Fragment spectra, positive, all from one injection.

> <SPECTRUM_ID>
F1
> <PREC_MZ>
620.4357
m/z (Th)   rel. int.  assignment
561.2527   80
440.3732   519        C26H50NO4+
422.3628   188        C26H48NO3+
410.3644   87
300.2900   83         C18H38NO2+
158.1173   91         C8H16NO2+
141.0909   106        C8H13O2+
140.1068   999        C8H14NO+
128.1069   309        C7H14NO+
123.0804   243        C8H11O+
122.0964   314        C8H12N+
111.0808   129        C7H11O+
110.0965   106        C7H12N+
105.0701   115        C8H9+
95.0859    172        C7H11+
94.0655    146        C6H8N+
93.0704    199        C7H9+
91.0546    57         C7H7+
81.0705    90         C6H9+
79.0548    114        C6H7+
67.0549    79         C5H7+
55.0550    39
Assignment: Likely the lipid HexCer 26:1;O4 (C32H61NO10, [M+H]+). CE 27.5.

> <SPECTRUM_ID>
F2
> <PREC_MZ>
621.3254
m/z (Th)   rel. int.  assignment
621.3240   594        precursor
459.2733   999        C27H39O6+
441.2625   777        C27H37O5+
385.2354   275        C24H33O4+
215.1425   525        C15H19O+
131.0854   368        C10H11+
129.0696   259        C10H9+
125.0961   393        C8H13O+
119.0855   253        C9H11+
117.0699   505        C9H9+
107.0857   285        C8H11+
105.0700   385        C8H9+
97.1016    382        C7H13+
95.0860    249        C7H11+
93.0703    481        C7H9+
91.0546    597        C7H7+
81.0703    623        C6H9+
81.0340    567        C5H5O+
79.0548    549        C6H7+
69.0341    255        C4H5O+
67.0549    763        C5H7+
55.0550    575        C4H7+
Assignment: Best ion formula, uncertain: C33H49O11+. CE 27.5.

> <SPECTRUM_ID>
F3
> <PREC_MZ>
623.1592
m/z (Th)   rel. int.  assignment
359.0759   28
318.0686   24
317.0650   999        C16H13O7+
302.0417   118        C15H10O7+•
285.0386   33
274.0466   39
257.0443   20
229.0491   24
153.0180   73         C7H5O4+
145.0494   69         C6H9O4+
127.0389   182        C6H7O3+
109.0286   55         C6H5O2+
103.0392   96         C4H7O3+
99.0444    93         C5H7O2+
97.0287    92         C5H5O2+
85.0289    134        C4H5O2+
81.0340    57         C5H5O+
69.0342    48         C4H5O+
Assignment: Tentatively COc1cc(-c2oc3cc(O)cc(O)c3c(=O)c2OC2OC(COC(=O)CC(C)(O)CC(=O)O)C(O)C(O)C2O)ccc1O or a related isomer (C28H30O16, [M+H]+). CE 27.5.
Candidates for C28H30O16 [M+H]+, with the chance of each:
  COc1cc(-c2oc3cc(O)cc(O)c3c(=O)c2OC2OC(COC(=O)CC(C)(O)CC(=O)O)C(O)C(O)C2O)ccc1O: 19%
  none of these: 81%

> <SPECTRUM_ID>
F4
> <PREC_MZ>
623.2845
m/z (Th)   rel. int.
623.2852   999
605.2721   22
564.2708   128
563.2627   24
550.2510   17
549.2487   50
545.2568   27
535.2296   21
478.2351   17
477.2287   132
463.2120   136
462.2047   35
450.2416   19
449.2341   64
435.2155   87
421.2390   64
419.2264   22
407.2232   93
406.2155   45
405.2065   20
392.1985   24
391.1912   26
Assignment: Neutral losses: C2H4O2 to 563.2627, C6H10O4 to 477.2287. CE 27.5.

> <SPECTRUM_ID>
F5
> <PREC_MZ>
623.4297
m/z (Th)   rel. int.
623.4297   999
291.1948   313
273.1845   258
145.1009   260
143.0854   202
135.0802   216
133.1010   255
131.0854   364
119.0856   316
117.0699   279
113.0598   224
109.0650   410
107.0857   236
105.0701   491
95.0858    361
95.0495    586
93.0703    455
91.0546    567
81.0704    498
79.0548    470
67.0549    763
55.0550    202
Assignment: Fragments with one fitting formula: 145.1009 C11H13+, 143.0854 C11H11+, 135.0802 C9H11O+, 133.1010 C10H13+, 131.0854 C10H11+, 119.0856 C9H11+, 117.0699 C9H9+, 113.0598 C6H9O2+, 109.0650 C7H9O+, 107.0857 C8H11+, 105.0701 C8H9+, 95.0858 C7H11+, 95.0495 C6H7O+, 93.0703 C7H9+, 91.0546 C7H7+, 81.0704 C6H9+, 79.0548 C6H7+. Commonly read as 91.0546 (benzyl or tropylium), though other structures fit. CE 27.5.

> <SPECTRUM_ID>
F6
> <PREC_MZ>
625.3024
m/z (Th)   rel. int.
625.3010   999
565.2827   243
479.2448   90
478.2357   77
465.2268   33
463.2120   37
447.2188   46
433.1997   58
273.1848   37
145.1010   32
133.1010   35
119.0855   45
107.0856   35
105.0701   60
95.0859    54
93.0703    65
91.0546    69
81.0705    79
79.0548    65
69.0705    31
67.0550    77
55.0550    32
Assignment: Neutral losses: C2H4O2 to 565.2827, C6H10O4 to 479.2448. Fragments with one fitting formula: 145.1010 C11H13+, 133.1010 C10H13+, 119.0855 C9H11+, 107.0856 C8H11+, 105.0701 C8H9+, 95.0859 C7H11+, 93.0703 C7H9+, 91.0546 C7H7+, 81.0705 C6H9+, 79.0548 C6H7+. Commonly read as 91.0546 (benzyl or tropylium), though other structures fit. CE 27.5.

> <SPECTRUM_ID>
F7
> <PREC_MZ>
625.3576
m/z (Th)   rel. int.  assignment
625.3608   372        precursor
463.3025   268        C25H41N3O5+•
211.1325   659        C12H19O3+
193.1223   466        C12H17O2+
119.0856   345        C9H11+
107.0858   294        C8H11+
105.0701   517        C8H9+
97.0288    363        C5H5O2+
95.0859    617        C7H11+
95.0495    313        C6H7O+
93.0703    496        C7H9+
91.0546    554        C7H7+
85.0288    315        C4H5O2+
83.0861    325        C6H11+
83.0496    300        C5H7O+
81.0704    999        C6H9+
81.0341    949        C5H5O+
79.0548    530        C6H7+
69.0705    302        C5H9+
69.0342    253        C4H5O+
67.0549    742        C5H7+
55.0550    378        C4H7+
Assignment: Best ion formula, uncertain: C34H49N4O7+. The call may need more than this one scan. CE 27.5.

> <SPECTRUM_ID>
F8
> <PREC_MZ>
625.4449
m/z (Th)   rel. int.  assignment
625.4453   999        precursor
607.4349   509        C39H59O5+ (loss of H2O)
183.1167   201        C14H15+
171.1165   211        C13H15+
169.1010   209        C13H13+
157.1009   203        C12H13+
155.0851   189        C12H11+
145.1009   256        C11H13+
143.0854   228        C11H11+
133.1010   191        C10H13+
131.0855   236        C10H11+
119.0856   233        C9H11+
107.0857   230        C8H11+
105.0701   352        C8H9+
95.0859    348        C7H11+
93.0703    355        C7H9+
91.0546    325        C7H7+
81.0704    483        C6H9+
79.0548    367        C6H7+
69.0705    193        C5H9+
67.0549    495        C5H7+
55.0550    305        C4H7+
Assignment: Best ion formula, uncertain: C39H61O6+. CE 27.5.

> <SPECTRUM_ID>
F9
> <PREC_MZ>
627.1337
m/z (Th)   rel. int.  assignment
303.0498   287        C15H11O7+
299.0547   79         C16H11O6+
287.0541   284        C15H11O6+
273.0395   105        C14H9O6+
263.0541   133        C13H11O6+
257.0437   198        C14H9O5+
245.0439   201        C13H9O5+
223.0238   83         C10H7O6+
217.0495   78         C12H9O4+
203.0338   99         C11H7O4+
191.0343   131        C10H7O4+
179.0339   305        C9H7O4+
165.0545   99         C9H9O3+
163.0388   293        C9H7O3+
155.0337   78         C7H7O4+
151.0389   288        C8H7O3+
147.0438   222        C9H7O2+
139.0388   999        C7H7O3+
127.0389   229        C6H7O3+
123.0441   541        C7H7O2+
119.0492   77         C8H7O+
68.9978    99         C3HO2+
Assignment: Likely formula C30H26O15 ([M+H]+, ion C30H27O15+). CE 27.5.

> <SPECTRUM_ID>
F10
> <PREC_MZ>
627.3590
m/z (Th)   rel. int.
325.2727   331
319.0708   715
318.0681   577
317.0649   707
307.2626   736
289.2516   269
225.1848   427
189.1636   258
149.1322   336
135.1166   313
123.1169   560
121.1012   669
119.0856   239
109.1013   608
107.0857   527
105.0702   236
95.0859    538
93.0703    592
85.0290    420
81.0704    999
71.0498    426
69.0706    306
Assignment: Fragments with one fitting formula: 149.1322 C11H17+, 135.1166 C10H15+, 123.1169 C9H15+, 121.1012 C9H13+, 119.0856 C9H11+, 109.1013 C8H13+, 107.0857 C8H11+, 105.0702 C8H9+, 95.0859 C7H11+, 93.0703 C7H9+, 85.0290 C4H5O2+, 81.0704 C6H9+. CE 27.5.

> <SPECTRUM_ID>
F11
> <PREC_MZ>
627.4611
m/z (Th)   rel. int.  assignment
609.4514   349        C39H61O5+ (loss of H2O)
335.2577   439        C21H35O3+
275.2001   503        C18H27O2+
145.1011   200        C11H13+
133.1011   374        C10H13+
131.0855   261        C10H11+
121.1013   232        C9H13+
119.0856   434        C9H11+
109.1013   212        C8H13+
107.0857   286        C8H11+
107.0494   193        C7H7O+
105.0702   782        C8H9+
97.0652    400        C6H9O+
95.0859    590        C7H11+
93.0703    691        C7H9+
91.0546    716        C7H7+
81.0704    999        C6H9+
79.0548    715        C6H7+
69.0706    461        C5H9+
67.0549    897        C5H7+
55.0550    328        C4H7+
55.0186    303        C3H3O+
Assignment: Best ion formula, uncertain: C39H63O6+. CE 27.5.

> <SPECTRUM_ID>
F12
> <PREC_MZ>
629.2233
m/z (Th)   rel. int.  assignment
629.2216   705        precursor
601.2292   153        C32H33N4O8+ (loss of CO)
597.1959   294        C32H29N4O8+ (loss of CH4O)
570.2051   84
569.2020   999        C31H29N4O7+ (loss of C2H4O2)
541.2081   521        C30H29N4O6+ (loss of C3H4O3)
513.2202   65
500.2044   60
496.1705   155        C25H26N3O8+
481.1448   97
469.1874   120
468.1785   233
467.1712   261        C27H23N4O4+
454.1555   65
453.1527   235
441.1924   419
440.1906   69
439.1356   221        C22H21N3O7+•
426.1685   116
425.1620   160
412.1522   57
411.1451   81
Assignment: Best ion formula, uncertain: C33H33N4O9+. CE 27.5.

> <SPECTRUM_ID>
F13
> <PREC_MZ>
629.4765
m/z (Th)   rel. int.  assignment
629.4739   410        precursor
611.4661   999        C39H63O5+ (loss of H2O)
351.2529   395        C21H35O4+
335.2570   408        C21H35O3+
277.2159   508        C18H29O2+
179.1429   456        C12H19O+
135.1169   254        C10H15+
131.0854   234        C10H11+
121.1014   404        C9H13+
119.0860   283        C9H11+
107.0858   440        C8H11+
105.0702   474        C8H9+
99.0809    313        C6H11O+
95.0859    636        C7H11+
93.0703    774        C7H9+
91.0547    516        C7H7+
81.0705    903        C6H9+
79.0549    696        C6H7+
71.0861    527        C5H11+
69.0706    317        C5H9+
67.0550    723        C5H7+
55.0551    297        C4H7+
Assignment: Best ion formula, uncertain: C39H65O6+. CE 27.5.

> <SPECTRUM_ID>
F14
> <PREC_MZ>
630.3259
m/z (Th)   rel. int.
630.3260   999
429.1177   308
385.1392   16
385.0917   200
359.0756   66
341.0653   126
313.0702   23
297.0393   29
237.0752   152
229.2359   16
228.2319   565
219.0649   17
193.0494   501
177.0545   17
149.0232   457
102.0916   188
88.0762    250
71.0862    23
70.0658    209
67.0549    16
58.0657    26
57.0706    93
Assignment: Tentative formulas, best first: C34H48NO10+ (score 0.85, explains 92%). Assuming C34H48NO10+: main product ions: 429.1177 C22H21O9+, 385.0917 C20H17O8+, 359.0756 C18H15O8+, 341.0653 C18H13O7+, 313.0702 C17H13O6+, 297.0393 C16H9O6+, 237.0752 C12H13O5+, 228.2319 C14H30NO+, 193.0494 C10H9O4+, 149.0232 C8H5O3+, 102.0916 C5H12NO+, 88.0762 C4H10NO+, 71.0862 C5H11+, 70.0658 C4H8N+, 58.0657 C3H8N+, 57.0706 C4H9+. CE 27.5.

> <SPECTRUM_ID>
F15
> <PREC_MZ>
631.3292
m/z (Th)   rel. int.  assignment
631.3291   999        precursor
613.3174   32         C29H50NaO12+ (loss of H2O)
588.3430   10
587.3388   223        C28H52NaO11+ (loss of CO2)
569.3299   16         C28H50NaO10+ (loss of CH2O3)
545.3285   93         C26H50NaO10+ (loss of C3H2O3)
527.3164   18         C26H48NaO9+
425.2772   6
384.2817   7
383.2759   122        C20H40NaO5+
365.2653   153        C20H38NaO4+
347.2566   11
335.2421   22         C17H35O6+
289.0526   36         C9H14NaO9+
245.0633   34         C8H14NaO7+
95.0861    7
91.0547    5
85.0290    9          C4H5O2+
81.0704    7
79.0549    5
70.0658    5
67.0550    6
Assignment: Likely formula C29H52O13 ([M+Na]+, ion C29H52NaO13+). CE 27.5.

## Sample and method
Species named by the depositors: Dioscorea bulbifera
Mass spectrometer: Q Exactive
Dataset: Reference metabolome of Dioscorea bulbifera, several tissues, redundant spectra removed
